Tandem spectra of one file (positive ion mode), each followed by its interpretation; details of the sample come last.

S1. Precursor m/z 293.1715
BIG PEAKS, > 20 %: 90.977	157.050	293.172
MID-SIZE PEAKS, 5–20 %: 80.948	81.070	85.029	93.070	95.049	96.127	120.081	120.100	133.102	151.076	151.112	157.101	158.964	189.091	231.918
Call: By mass alone: 157.050 C7H9O4+, 151.112 C10H15O+, 95.049 C6H7O+, 93.070 C7H9+, 85.029 C4H5O2+, 81.070 C6H9+. Formula: undetermined. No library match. It comes off at 215 s.

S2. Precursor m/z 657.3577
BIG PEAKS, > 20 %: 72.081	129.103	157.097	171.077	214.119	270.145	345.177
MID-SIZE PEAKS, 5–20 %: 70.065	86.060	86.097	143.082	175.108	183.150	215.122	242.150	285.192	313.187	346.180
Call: Best ion formula, uncertain: C28H49N8O10+. (p = 0.66). It comes off at 147 s.
Peaks: 70.065 C4H8N+ | 72.081 C4H10N+ | 86.060 C4H8NO+ | 86.097 C5H12N+ | 129.103 C6H13N2O+ | 143.082 C6H11N2O2+ | 157.097 C7H13N2O2+ | 171.077 C7H11N2O3+ | 175.108 C7H15N2O3+ | 183.150 C10H19N2O+ | 214.119 C9H16N3O3+ | 242.150 C11H20N3O3+ | 270.145 C12H20N3O4+ | 285.192 C13H25N4O3+

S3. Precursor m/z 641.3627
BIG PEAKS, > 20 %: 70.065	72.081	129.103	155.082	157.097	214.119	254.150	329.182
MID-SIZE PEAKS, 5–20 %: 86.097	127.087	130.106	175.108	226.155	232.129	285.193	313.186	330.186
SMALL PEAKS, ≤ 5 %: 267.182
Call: Tentatively CC(C)C(NC(=O)CN)C(=O)NCC(=O)NC(C(=O)N1CCCC1C(=O)NCC(=O)NC(C(=O)NCC(=O)O)C(C)C)C(C)C or a related isomer (C28H48N8O9, [M+H]+). (p = 0.57). It comes off at 154 s.
Peaks: 70.065 C4H8N+ | 72.081 C4H10N+ | 86.097 C5H12N+ | 127.087 C6H11N2O+ | 129.103 C6H13N2O+ | 155.082 C7H11N2O2+ | 157.097 C7H13N2O2+ | 175.108 C7H15N2O3+ | 214.119 C9H16N3O3+ | 226.155 C11H20N3O2+ | 232.129 C9H18N3O4+ | 254.150 C12H20N3O3+ | 285.193 C13H25N4O3+
Structure candidates for C28H48N8O9 [M+H]+, most likely first: CC(C)C(NC(=O)CN)C(=O)NCC(=O)NC(C(=O)N1CCCC1C(=O)NCC(=O)NC(C(=O)NCC(=O)O)C(C)C)C(C)C: 0.57 | something else: 0.43

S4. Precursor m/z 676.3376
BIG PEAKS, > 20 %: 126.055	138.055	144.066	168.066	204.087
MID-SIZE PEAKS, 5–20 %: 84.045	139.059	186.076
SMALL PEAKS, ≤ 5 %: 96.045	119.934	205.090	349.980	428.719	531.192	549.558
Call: Best ion formula, uncertain: C32H54NO12S+. (p = 0.73). It comes off at 212 s.
Peaks: 84.045 C4H6NO+ | 96.045 C5H6NO+ | 126.055 C6H8NO2+ | 138.055 C7H8NO2+ | 144.066 C6H10NO3+ | 168.066 C8H10NO3+ | 186.076 C8H12NO4+ | 204.087 C8H14NO5+ | 531.192 C24H35O11S+

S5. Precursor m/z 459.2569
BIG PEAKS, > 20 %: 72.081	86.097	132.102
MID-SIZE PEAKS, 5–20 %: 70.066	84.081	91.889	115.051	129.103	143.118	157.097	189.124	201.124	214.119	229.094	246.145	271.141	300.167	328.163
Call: Best ion formula, uncertain: C19H35N6O7+. (p = 0.56). It comes off at 142 s.
Peaks: 70.066 C4H8N+ | 72.081 C4H10N+ | 84.081 C5H10N+ | 86.097 C5H12N+ | 115.051 C4H7N2O2+ | 129.103 C6H13N2O+ | 132.102 C6H14NO2+ | 143.118 C7H15N2O+ | 157.097 C7H13N2O2+ | 189.124 C8H17N2O3+ | 201.124 C9H17N2O3+ | 214.119 C9H16N3O3+ | 229.094 C8H13N4O4+ | 246.145 C10H20N3O4+ | 271.141 C11H19N4O4+ | 300.167 C12H22N5O4+ | 328.163 C13H22N5O5+

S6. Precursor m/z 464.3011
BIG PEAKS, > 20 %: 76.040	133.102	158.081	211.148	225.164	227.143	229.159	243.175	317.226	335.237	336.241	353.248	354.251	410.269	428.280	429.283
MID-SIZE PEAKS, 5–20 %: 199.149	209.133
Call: Tentatively 7-oxo-glycodeoxycholate, CC(CCC(=O)NCC(=O)O)C1CCC2C3C(=O)CC4CC(O)CCC4(C)C3CC(O)C12C or a related isomer (C26H41NO6, [M+H]+). Likely class: Steroids and steroid derivatives. (p = 0.50). It comes off at 220 s.
Peaks: 76.040 C2H6NO2+ | 133.102 C10H13+ | 158.081 C7H12NO3+ | 199.149 C15H19+ | 209.133 C16H17+ | 211.148 C16H19+ | 225.164 C17H21+ | 227.143 C16H19O+ | 229.159 C16H21O+ | 243.175 C17H23O+ | 317.226 C24H29+ | 335.237 C24H31O+ | 353.248 C24H33O2+ | 410.269 C26H36NO3+ loss of 3 H2O | 428.280 C26H38NO4+ loss of 2 H2O
Structure candidates for C26H41NO6 [M+H]+, most likely first: 7-oxo-glycodeoxycholate, CC(CCC(=O)NCC(=O)O)C1CCC2C3C(=O)CC4CC(O)CCC4(C)C3CC(O)C12C: 0.16 | something else: 0.84

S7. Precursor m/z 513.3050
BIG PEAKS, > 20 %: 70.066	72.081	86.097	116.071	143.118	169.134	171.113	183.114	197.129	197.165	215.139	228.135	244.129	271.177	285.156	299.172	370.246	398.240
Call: By mass alone: 171.113 C8H15N2O2+, 169.134 C9H17N2O+, 143.118 C7H15N2O+, 116.071 C5H10NO2+, 86.097 C5H12N+, 72.081 C4H10N+, 70.066 C4H8N+. Often a marker: 86.097 (leucine or isoleucine immonium), 70.066 (proline immonium); isomers are possible. Formula: undetermined. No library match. It comes off at 152 s.

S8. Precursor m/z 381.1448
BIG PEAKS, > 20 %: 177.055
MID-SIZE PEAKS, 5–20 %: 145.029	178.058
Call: Likely COc1cc(C=CC(=O)NC(Cc2c[nH]c3ccccc23)C(=O)O)ccc1O or a close isomer (C21H20N2O5, [M+H]+). (p = 0.83). It comes off at 219 s.
Peaks: 145.029 C9H5O2+ | 177.055 C10H9O3+
Structure candidates for C21H20N2O5 [M+H]+, most likely first: COc1cc(C=CC(=O)NC(Cc2c[nH]c3ccccc23)C(=O)O)ccc1O: 0.45 | COc1cc(C=CC(=O)OC(=O)C(N)Cc2c[nH]c3ccccc23)ccc1O (in silico): 0.05 | something else: 0.50

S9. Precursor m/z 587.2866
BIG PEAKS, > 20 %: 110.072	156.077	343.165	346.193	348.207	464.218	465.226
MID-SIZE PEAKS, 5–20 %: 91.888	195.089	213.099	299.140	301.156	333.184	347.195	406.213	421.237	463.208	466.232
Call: Best ion formula, uncertain: C33H39N4O6+. (p = 0.56). It comes off at 224 s.
Peaks: 110.072 C5H8N3+ | 156.077 C6H10N3O2+ | 195.089 C8H11N4O2+ | 213.099 C8H13N4O3+ | 299.140 C17H19N2O3+ | 301.156 C17H21N2O3+ | 343.165 C19H23N2O4+ | 346.193 C22H24N3O+ | 348.207 C22H26N3O+ | 406.213 C24H28N3O3+ | 464.218 C26H30N3O5+ | 465.226 C26H31N3O5+•

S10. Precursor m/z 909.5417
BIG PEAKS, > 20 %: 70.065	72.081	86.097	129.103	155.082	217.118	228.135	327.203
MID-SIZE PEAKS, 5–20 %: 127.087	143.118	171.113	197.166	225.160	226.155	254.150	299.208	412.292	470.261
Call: By mass alone: 171.113 C8H15N2O2+, 155.082 C7H11N2O2+, 143.118 C7H15N2O+, 129.103 C6H13N2O+, 127.087 C6H11N2O+, 86.097 C5H12N+, 72.081 C4H10N+, 70.065 C4H8N+. Often a marker: 86.097 (leucine or isoleucine immonium), 70.065 (proline immonium); isomers are possible. Formula: undetermined. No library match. It comes off at 184 s.

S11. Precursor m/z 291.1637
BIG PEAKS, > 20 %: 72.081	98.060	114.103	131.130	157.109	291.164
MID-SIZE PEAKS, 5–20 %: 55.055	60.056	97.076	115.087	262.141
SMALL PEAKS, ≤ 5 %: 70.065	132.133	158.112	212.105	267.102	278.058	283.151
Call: By mass alone: 131.130 C5H15N4+, 114.103 C5H12N3+, 97.076 C5H9N2+, 72.081 C4H10N+, 70.065 C4H8N+, 55.055 C4H7+. Formula: undetermined. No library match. It comes off at 152 s.

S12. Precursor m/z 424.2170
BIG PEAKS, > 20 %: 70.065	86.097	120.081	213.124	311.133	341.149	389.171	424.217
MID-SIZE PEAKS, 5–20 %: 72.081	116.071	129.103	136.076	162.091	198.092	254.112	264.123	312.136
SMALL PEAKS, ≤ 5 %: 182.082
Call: By mass alone: 136.076 C8H10NO+, 129.103 C6H13N2O+, 120.081 C8H10N+, 116.071 C5H10NO2+, 86.097 C5H12N+, 72.081 C4H10N+, 70.065 C4H8N+. Often a marker: 120.081 (phenylalanine immonium), 86.097 (leucine or isoleucine immonium), 70.065 (proline immonium); isomers are possible. Formula: undetermined. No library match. It comes off at 140 s.

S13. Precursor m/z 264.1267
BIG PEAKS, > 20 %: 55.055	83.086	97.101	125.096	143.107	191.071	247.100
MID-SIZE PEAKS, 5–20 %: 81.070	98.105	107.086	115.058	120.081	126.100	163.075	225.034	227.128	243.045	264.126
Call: Best ion formula, uncertain: C11H22NO4S+. (p = 0.62). It comes off at 174 s.
Peaks: 55.055 C4H7+ | 81.070 C6H9+ | 83.086 C6H11+ | 97.101 C7H13+ | 107.086 C8H11+ | 115.058 C6H11S+ | 120.081 C8H10N+ | 125.096 C8H13O+ | 143.107 C8H15O2+ | 163.075 C10H11O2+ | 247.100 C11H19O4S+ loss of NH3 | 264.126 C11H22NO4S+ (precursor)

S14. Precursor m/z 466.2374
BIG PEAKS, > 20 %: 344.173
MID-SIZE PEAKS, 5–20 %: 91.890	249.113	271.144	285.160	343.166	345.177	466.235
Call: Ranked ion formulas (unconfirmed): C23H36N3O5S+ (score 0.41, explains 71%). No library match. It comes off at 190 s.

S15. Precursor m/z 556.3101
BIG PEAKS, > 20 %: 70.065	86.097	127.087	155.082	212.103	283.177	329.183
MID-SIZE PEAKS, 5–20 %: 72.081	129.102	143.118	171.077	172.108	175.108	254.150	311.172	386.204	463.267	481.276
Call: C24H42N7O8+; most likely C24H41N7O8 as [M+H]+. No structure assigned. This scan alone may not settle the call. (p = 0.81). It comes off at 141 s.
Peaks: 70.065 C4H8N+ | 72.081 C4H10N+ | 86.097 C5H12N+ | 127.087 C6H11N2O+ | 129.102 C6H13N2O+ | 143.118 C7H15N2O+ | 155.082 C7H11N2O2+ | 171.077 C7H11N2O3+ | 172.108 C7H14N3O2+ | 175.108 C7H15N2O3+ | 212.103 C9H14N3O3+ | 254.150 C12H20N3O3+ | 283.177 C13H23N4O3+ | 311.172 C14H23N4O4+ | 329.183 C14H25N4O5+ | 386.204 C16H28N5O6+ | 463.267 C22H35N6O5+ loss of C2H7NO3
Structure candidates for C24H41N7O8 [M+H]+, most likely first: CCC(C)C(NC(=O)C(N)CC(N)=O)C(=O)NC(C(=O)N1CCCC1C(=O)NC(CC(N)=O)C(=O)O)C(C)C (in silico): 0.09 | CC(C)CC(NC(=O)C(N)CC(N)=O)C(=O)NC(C(=O)N1CCCC1C(=O)NC(CC(N)=O)C(=O)O)C(C)C (in silico): 0.03 | something else: 0.88

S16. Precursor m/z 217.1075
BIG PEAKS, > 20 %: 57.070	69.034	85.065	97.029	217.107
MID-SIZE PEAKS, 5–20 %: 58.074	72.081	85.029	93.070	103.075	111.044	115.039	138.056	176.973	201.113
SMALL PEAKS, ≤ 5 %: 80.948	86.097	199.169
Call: Best ion formula, uncertain: C10H17O5+. (p = 0.59). It comes off at 176 s.
Peaks: 57.070 C4H9+ | 69.034 C4H5O+ | 85.029 C4H5O2+ | 85.065 C5H9O+ | 93.070 C7H9+ | 97.029 C5H5O2+ | 103.075 C5H11O2+ | 111.044 C6H7O2+ | 115.039 C5H7O3+ | 217.107 C10H17O5+ (precursor)

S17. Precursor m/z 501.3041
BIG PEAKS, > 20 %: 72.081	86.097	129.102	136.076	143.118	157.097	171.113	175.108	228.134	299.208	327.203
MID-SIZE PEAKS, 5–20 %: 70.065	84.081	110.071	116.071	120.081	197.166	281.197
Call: Best ion formula, uncertain: C22H41N6O7+. (p = 0.54). It comes off at 158 s.
Peaks: 70.065 C4H8N+ | 72.081 C4H10N+ | 84.081 C5H10N+ | 86.097 C5H12N+ | 110.071 C5H8N3+ | 116.071 C5H10NO2+ | 120.081 C8H10N+ | 129.102 C6H13N2O+ | 136.076 C8H10NO+ | 143.118 C7H15N2O+ | 157.097 C7H13N2O2+ | 171.113 C8H15N2O2+ | 175.108 C7H15N2O3+ | 197.166 C11H21N2O+ | 228.134 C10H18N3O3+ | 299.208 C14H27N4O3+ | 327.203 C15H27N4O4+

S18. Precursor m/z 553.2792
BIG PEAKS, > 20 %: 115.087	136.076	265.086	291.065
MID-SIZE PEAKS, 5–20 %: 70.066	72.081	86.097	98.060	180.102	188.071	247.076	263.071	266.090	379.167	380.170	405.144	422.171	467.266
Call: By mass alone: 136.076 C8H10NO+, 115.087 C5H11N2O+, 98.060 C5H8NO+, 86.097 C5H12N+, 72.081 C4H10N+, 70.066 C4H8N+. Often a marker: 136.076 (tyrosine immonium); isomers are possible. Formula: undetermined. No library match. It comes off at 178 s.

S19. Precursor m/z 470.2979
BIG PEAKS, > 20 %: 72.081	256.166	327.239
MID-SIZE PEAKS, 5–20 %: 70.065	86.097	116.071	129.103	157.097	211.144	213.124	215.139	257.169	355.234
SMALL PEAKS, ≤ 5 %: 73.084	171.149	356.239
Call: Best ion formula, uncertain: C22H40N5O6+. (p = 0.80). It comes off at 150 s.
Peaks: 70.065 C4H8N+ | 72.081 C4H10N+ | 86.097 C5H12N+ | 116.071 C5H10NO2+ | 129.103 C6H13N2O+ | 157.097 C7H13N2O2+ | 171.149 C9H19N2O+ | 211.144 C11H19N2O2+ | 213.124 C10H17N2O3+ | 215.139 C10H19N2O3+ | 256.166 C12H22N3O3+ | 327.239 C16H31N4O3+ | 355.234 C17H31N4O4+

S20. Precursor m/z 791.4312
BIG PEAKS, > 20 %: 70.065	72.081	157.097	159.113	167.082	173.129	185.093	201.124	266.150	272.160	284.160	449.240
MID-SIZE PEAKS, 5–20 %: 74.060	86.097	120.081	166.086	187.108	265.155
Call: Best ion formula, uncertain: C37H59N8O11+. (p = 0.56). It comes off at 172 s.
Peaks: 70.065 C4H8N+ | 72.081 C4H10N+ | 74.060 C3H8NO+ | 86.097 C5H12N+ | 120.081 C8H10N+ | 157.097 C7H13N2O2+ | 159.113 C7H15N2O2+ | 166.086 C9H12NO2+ | 167.082 C8H11N2O2+ | 173.129 C8H17N2O2+ | 185.093 C8H13N2O3+ | 187.108 C8H15N2O3+ | 201.124 C9H17N2O3+ | 265.155 C14H21N2O3+ | 266.150 C13H20N3O3+ | 272.160 C12H22N3O4+ | 284.160 C13H22N3O4+
Structure candidates for C37H58N8O11 [M+H]+, most likely first: CC(NC(=O)C(NC(=O)C(N)C(C)O)C(C)C)C(=O)NC(C)C(=O)N1CCCC1C(=O)NC(CO)C(=O)NC(C(=O)NC(Cc1ccccc1)C(=O)O)C(C)C: 0.22 | something else: 0.78

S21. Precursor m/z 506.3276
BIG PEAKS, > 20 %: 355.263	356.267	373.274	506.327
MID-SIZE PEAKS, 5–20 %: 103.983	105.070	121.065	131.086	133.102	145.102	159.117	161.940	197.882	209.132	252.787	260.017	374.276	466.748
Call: By mass alone: 159.117 C12H15+, 145.102 C11H13+, 133.102 C10H13+, 131.086 C10H11+, 121.065 C8H9O+, 105.070 C8H9+. Formula: undetermined. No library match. It comes off at 223 s.

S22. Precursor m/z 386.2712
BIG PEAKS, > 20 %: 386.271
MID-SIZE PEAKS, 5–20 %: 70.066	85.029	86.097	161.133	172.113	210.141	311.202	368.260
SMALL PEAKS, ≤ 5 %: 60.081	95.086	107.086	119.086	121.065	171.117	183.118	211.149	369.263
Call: Precursor loses H2O to 368.260. By mass alone: 172.113 C12H14N+, 171.117 C13H15+, 161.133 C12H17+, 121.065 C8H9O+, 119.086 C9H11+, 107.086 C8H11+, 95.086 C7H11+, 86.097 C5H12N+, 85.029 C4H5O2+, 70.066 C4H8N+, 60.081 C3H10N+. Often a marker: 86.097 (leucine or isoleucine immonium), 85.029 (the acylcarnitine marker), 70.066 (proline immonium); isomers are possible. Formula: undetermined. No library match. It comes off at 203 s.

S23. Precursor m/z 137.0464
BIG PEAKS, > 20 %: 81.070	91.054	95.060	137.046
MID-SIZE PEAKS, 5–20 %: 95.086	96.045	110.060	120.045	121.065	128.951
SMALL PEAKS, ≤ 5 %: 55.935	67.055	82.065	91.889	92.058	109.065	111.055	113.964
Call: Best ion formula, uncertain: C5H5N4O+. This spectrum alone may not be enough to confirm it. It comes off at 177 s.

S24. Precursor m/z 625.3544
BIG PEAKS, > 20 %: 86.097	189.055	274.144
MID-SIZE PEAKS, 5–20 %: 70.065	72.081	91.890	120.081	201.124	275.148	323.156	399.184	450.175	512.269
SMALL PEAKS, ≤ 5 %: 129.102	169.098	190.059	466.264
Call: C27H50N6NaO9+; most likely C27H50N6O9 as [M+Na]+. No structure assigned. This ion alone may not settle the call. (p = 0.90). It comes off at 172 s.
Peaks: 70.065 C4H8N+ | 72.081 C4H10N+ | 86.097 C5H12N+ | 120.081 C8H10N+ | 129.102 C6H13N2O+ | 169.098 C8H13N2O2+ | 189.055 C11H9O3+ | 201.124 C9H17N2O3+ | 274.144 C16H20NO3+ | 323.156 C11H23N4O7+ | 450.175 C20H29NNaO9+ | 466.264 C20H37N5NaO6+ | 512.269 C21H39N5NaO8+

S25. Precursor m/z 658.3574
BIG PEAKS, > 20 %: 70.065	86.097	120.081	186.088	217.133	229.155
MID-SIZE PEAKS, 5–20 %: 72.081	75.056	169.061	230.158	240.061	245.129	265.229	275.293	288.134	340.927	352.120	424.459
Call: By mass alone: 169.061 C7H9N2O3+, 120.081 C8H10N+, 86.097 C5H12N+, 75.056 C2H7N2O+, 72.081 C4H10N+, 70.065 C4H8N+. Often a marker: 120.081 (phenylalanine immonium), 86.097 (leucine or isoleucine immonium), 70.065 (proline immonium); isomers are possible. Formula: undetermined. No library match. It comes off at 179 s.

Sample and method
Organism or sample type: Homo sapiens
Instrument: Q Exactive
Preparation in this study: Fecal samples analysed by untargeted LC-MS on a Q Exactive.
Material: feces
Clinical group: inflammatory bowel disease
Data set: IBD Stool Samples Metabolomics
MassIVE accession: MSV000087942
